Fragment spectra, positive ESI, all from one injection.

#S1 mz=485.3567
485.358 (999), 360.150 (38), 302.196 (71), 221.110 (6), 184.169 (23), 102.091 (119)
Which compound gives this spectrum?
Assigned ions: 302.196 C15H28NO5+, 184.169 C11H22NO+, 102.091 C5H12NO+. Best ion formula, uncertain: C26H49N2O6+. Elutes at 303 s.
Possible structures for C26H48N2O6 [M+H]+ (probability): 27% CC(O)N1C(C)(C)CC(OC(=O)CCC(=O)OC2CC(C)(C)N(C(C)O)C(C)(C)C2)CC1(C)C; 14% CC1(C)CC(OC(=O)CCC(=O)OC2CC(C)(C)N(CCO)C(C)(C)C2)CC(C)(C)N1CCO; 13% CCON1C(C)(C)CC(OC(=O)CCC(=O)OC2CC(C)(C)N(OCC)C(C)(C)C2)CC1(C)C; 6% CC1(C)CC(C(CC(=O)O)(C(=O)O)C2CC(C)(C)N(CCO)C(C)(C)C2)CC(C)(C)N1CCO; 40% not listed

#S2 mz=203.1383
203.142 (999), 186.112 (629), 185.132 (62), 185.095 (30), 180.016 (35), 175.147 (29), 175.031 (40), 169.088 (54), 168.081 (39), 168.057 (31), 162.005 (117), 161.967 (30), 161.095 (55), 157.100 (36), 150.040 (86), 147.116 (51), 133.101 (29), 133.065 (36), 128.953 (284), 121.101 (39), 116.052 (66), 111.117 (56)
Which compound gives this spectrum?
Mass differences fit NH3 to 186.112. No formula scored well. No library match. Elutes at 305 s.

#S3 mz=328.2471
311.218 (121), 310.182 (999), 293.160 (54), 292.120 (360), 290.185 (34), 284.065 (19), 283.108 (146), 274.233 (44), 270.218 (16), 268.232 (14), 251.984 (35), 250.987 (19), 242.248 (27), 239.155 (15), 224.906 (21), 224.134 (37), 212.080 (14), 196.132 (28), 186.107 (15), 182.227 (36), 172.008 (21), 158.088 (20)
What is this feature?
The ion is C18H34NO4+. A better scan would help confirm this. Much of the strong signal is not assigned to this ion. Elutes at 308 s.

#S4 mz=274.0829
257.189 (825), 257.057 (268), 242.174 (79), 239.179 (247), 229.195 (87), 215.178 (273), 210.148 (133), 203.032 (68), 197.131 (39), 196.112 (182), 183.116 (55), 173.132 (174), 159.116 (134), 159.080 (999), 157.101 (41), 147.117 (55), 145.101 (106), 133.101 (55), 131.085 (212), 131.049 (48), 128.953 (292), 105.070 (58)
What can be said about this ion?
Mass differences fit NH3 to 257.057. Low-mass fragments fit 133.101 C10H13+, 131.085 C10H11+, 105.070 C8H9+. No formula scored well. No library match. Elutes at 308 s.

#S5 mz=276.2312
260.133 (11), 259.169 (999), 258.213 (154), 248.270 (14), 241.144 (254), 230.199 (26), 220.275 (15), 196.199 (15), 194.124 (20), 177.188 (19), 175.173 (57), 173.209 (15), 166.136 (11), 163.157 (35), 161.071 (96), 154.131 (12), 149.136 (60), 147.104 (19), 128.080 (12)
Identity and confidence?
The ion is C18H30NO+. A better scan would help confirm this. Much of the strong signal is not assigned to this ion. Elutes at 315 s.

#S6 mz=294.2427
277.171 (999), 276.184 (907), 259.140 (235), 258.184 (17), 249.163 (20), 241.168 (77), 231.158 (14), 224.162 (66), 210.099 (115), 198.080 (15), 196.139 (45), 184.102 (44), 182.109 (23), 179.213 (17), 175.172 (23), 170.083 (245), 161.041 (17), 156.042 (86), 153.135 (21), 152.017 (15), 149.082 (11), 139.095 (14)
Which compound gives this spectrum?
The ion is C18H32NO2+. A better scan would help confirm this. Much of the strong signal is not assigned to this ion. Elutes at 321 s.

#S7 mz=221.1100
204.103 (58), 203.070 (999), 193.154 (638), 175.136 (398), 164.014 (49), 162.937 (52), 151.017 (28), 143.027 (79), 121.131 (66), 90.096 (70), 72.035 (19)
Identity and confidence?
Best ion formula, uncertain: C12H17N2S+. Much of the strong signal is not assigned to this ion. Elutes at 328 s.

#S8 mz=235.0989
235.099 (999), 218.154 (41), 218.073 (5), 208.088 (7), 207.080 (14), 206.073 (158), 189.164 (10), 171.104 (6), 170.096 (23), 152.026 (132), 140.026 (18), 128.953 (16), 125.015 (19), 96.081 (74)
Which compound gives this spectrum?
Low-mass fragments fit 170.096 C12H12N+, 96.081 C6H10N+. Formula candidates: C13H16ClN2+ (score 0.82, explains 81%). If right, neutral C13H15ClN2, [M+H]+. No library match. Elutes at 329 s.

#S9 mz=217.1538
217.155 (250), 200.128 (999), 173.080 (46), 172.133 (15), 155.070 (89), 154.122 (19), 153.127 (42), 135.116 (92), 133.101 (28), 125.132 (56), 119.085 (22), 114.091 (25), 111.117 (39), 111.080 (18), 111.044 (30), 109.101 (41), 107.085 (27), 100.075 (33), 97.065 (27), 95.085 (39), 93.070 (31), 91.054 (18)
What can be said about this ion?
Mass differences fit NH3 to 200.128. Best ion formula, uncertain: C10H21N2O3+. A better scan would help confirm this. Elutes at 332 s.

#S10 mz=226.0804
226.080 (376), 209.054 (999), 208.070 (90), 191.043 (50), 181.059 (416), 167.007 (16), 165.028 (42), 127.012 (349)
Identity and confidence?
Mass differences fit NH3 to 209.054, CH3NO to 181.059. No formula scored well. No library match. Elutes at 336 s.

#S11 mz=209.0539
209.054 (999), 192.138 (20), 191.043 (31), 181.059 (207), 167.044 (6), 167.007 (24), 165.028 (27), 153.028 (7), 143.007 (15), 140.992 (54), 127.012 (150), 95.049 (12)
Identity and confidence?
Mass differences fit H2O to 191.043, CO to 181.059, C3H6 to 167.007, C5H8 to 140.992. Formula candidates: C9H12ClF2O+ (score 0.88, explains 93%). Under C9H12ClF2O+: main product ions: 191.043 C9H10ClF2+, 181.059 C8H12ClF2+, 167.007 C6H6ClF2O+, 165.028 C7H8ClF2+, 140.992 C4H4ClF2O+, 127.012 C4H6ClF2+. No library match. Elutes at 338 s.

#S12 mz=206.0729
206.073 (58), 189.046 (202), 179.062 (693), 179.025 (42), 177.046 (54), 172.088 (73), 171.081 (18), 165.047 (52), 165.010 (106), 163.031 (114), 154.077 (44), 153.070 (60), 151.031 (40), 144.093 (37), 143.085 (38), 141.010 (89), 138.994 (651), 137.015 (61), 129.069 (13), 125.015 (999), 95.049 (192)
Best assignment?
Mass differences fit NH3 to 189.046, HCN to 179.062. Assigned ions: 189.046 C12H10Cl+, 179.062 C11H12Cl+, 125.015 C7H6Cl+. Likely Norketamine, NC1(c2ccccc2Cl)CCCCC1=O (C12H14ClNO, [M+H-H2O]+). Likely class: Benzene and substituted derivatives. Elutes at 339 s.
Possible structures for C12H14ClNO [M+H-H2O]+ (probability): 84% Norketamine, NC1(c2ccccc2Cl)CCCCC1=O; 16% not listed

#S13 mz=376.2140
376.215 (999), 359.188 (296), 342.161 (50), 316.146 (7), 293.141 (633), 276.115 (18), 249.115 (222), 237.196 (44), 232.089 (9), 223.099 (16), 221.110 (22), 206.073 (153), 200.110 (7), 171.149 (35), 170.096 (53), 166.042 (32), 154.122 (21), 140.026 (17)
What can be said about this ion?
Mass differences fit NH3 to 359.188. Peaks explained: 359.188 C21H28ClN2O+, 293.141 C16H22ClN2O+, 249.115 C14H18ClN2+. Ion C21H31ClN3O+, likely [M+H]+ of C21H30ClN3O; structure open. Elutes at 342 s.

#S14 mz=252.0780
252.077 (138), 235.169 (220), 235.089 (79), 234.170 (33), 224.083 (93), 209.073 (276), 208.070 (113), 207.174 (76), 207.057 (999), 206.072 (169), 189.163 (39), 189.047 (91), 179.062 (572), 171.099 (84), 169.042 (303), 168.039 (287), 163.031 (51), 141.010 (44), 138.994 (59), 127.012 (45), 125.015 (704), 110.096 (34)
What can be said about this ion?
Mass differences fit HNCO to 209.073, CH3NO to 207.057, CH2O2 to 206.072. Fragment formulas: 207.057 C12H12ClO+, 125.015 C7H6Cl+. Ion C13H15ClNO2+, likely [M+H]+ of C13H14ClNO2; structure open. Likely class: Benzene and substituted derivatives. Elutes at 347 s.
Possible structures for C13H14ClNO2 [M+H]+ (probability): 20% N-[(1S)-1-(2-chlorophenyl)-2-oxocyclohexyl]formamide, O=CNC1(c2ccccc2Cl)CCCCC1=O (in silico); 80% not listed

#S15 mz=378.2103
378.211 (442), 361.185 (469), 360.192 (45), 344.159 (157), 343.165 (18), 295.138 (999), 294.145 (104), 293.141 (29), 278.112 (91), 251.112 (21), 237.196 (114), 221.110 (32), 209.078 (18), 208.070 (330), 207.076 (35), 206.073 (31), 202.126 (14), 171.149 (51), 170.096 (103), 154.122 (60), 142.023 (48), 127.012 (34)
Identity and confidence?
Mass differences fit NH3 to 361.185. Low-mass fragments fit 171.149 C9H19N2O+, 170.096 C12H12N+, 154.122 C9H16NO+. Formula candidates: C16H29N5NaO4+ (score 0.11, explains 85%). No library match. Elutes at 354 s.

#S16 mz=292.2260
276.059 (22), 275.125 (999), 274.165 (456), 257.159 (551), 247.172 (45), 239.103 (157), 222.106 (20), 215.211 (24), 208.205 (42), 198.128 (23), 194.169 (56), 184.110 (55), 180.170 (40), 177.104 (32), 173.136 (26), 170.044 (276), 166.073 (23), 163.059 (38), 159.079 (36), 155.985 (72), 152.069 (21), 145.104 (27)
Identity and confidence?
Best ion formula, uncertain: C18H30NO2+. Much of the strong signal is not assigned to this ion. Elutes at 355 s.

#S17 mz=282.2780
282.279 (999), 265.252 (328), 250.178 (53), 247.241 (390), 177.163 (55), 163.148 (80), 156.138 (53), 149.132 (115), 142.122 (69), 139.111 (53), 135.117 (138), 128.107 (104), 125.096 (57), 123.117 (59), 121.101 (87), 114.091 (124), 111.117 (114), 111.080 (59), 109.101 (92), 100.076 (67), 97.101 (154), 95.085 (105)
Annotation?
Mass differences fit NH3 to 265.252, H2O + NH3 to 247.241. Peaks explained: 265.252 C18H33O+, 247.241 C18H31+, 97.101 C7H13+. A weak lead: FA 18:1 amide, C18H35NO, [M+H]+. Elutes at 358 s.

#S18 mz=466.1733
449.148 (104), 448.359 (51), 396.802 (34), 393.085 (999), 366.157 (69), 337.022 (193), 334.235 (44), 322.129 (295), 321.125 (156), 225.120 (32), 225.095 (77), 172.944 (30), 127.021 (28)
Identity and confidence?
Mass differences fit NH3 to 449.148. Formula candidates: C19H34NO8P2+ (score 0.20, explains 83%). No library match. Elutes at 368 s.

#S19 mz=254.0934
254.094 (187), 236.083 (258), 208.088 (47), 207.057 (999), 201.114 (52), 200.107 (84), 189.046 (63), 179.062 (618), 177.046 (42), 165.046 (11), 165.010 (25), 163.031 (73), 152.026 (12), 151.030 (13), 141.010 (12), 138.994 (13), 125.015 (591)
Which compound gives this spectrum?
Mass differences fit H2O to 236.083, C2H5NO2 to 179.062. Peaks explained: 207.057 C12H12ClO+, 179.062 C11H12Cl+, 125.015 C7H6Cl+. Tentatively 2-(2-chlorophenyl)-2-[hydroxy(methyl)amino]cyclohexan-1-one, CN(O)C1(c2ccccc2Cl)CCCCC1=O (C13H16ClNO2, [M+H]+). Likely class: Benzene and substituted derivatives. Elutes at 377 s.
Possible structures for C13H16ClNO2 [M+H]+ (probability): 56% 2-(2-chlorophenyl)-2-[hydroxy(methyl)amino]cyclohexan-1-one, CN(O)C1(c2ccccc2Cl)CCCCC1=O; 14% Cyclohexanone, 2-(2-chlorophenyl)-6-hydroxy-2-(methylamino), CNC1(c2ccccc2Cl)CCCC(O)C1=O; 30% not listed

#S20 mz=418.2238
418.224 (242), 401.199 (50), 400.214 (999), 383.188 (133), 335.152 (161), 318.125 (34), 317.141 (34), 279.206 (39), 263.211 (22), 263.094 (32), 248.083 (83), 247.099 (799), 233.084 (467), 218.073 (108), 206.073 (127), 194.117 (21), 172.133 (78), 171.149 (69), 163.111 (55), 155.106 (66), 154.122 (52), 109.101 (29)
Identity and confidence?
Mass differences fit H2O to 400.214, H2O + NH3 to 383.188. Fragment formulas: 400.214 C23H31ClN3O+, 247.099 C14H16ClN2+, 233.084 C13H14ClN2+. Ion C23H33ClN3O2+, likely [M+H]+ of C23H32ClN3O2; structure open. Elutes at 380 s.

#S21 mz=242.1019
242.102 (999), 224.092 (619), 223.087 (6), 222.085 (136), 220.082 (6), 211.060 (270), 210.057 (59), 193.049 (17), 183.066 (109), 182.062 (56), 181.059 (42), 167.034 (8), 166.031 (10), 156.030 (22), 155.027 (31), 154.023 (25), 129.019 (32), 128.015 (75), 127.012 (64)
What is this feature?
Mass differences fit H2O to 224.092, CH5N to 211.060. Best ion formula, uncertain: C11H16NO5+. A better scan would help confirm this. Elutes at 388 s.

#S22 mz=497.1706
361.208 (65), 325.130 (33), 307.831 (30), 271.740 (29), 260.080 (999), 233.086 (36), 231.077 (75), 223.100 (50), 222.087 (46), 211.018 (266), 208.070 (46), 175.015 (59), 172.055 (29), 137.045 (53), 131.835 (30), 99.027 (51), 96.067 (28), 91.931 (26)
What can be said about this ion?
Likely Ketamine, CNC1(c2ccccc2Cl)CCCCC1=O (C13H16ClNO, [2M+Na]+). Likely class: Benzene and substituted derivatives. Another ion of the same compound would help confirm this. Elutes at 389 s.

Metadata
Source: Mus musculus
Acquired on: LTQ Orbitrap Velos
Method: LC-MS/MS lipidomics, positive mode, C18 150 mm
Strain: C57BL/6J
Treatment: West Nile virus E218A mutant
Extract: MPLEx chloroform/methanol, lipid phase
Material: brain cortex
Time: 4 days
Dataset: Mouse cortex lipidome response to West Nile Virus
